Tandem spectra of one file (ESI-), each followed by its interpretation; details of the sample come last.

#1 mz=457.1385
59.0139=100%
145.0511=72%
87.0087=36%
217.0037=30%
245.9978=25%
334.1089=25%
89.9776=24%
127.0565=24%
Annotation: No confident formula. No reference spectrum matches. The spectrum may be mixed. Retention 1.0 min. CE 30.

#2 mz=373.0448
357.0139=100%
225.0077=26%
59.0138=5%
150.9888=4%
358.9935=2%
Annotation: Candidate ion formulas, none certain: C15H18ClN2O3S2- (score 0.13, explains 84%). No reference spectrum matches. Retention 1.0 min. CE 30.

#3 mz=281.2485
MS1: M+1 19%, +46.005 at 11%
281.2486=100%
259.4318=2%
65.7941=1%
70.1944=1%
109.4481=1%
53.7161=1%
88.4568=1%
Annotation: Ion formula probably C18H33O2-. This scan alone may not settle the call. Retention 1.0 min. CE 30.

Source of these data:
Acquired on: Thermo Orbitrap ID-X Tribrid
Run type: pooled QC
Method: negative mode lipidomics, C18
Sample: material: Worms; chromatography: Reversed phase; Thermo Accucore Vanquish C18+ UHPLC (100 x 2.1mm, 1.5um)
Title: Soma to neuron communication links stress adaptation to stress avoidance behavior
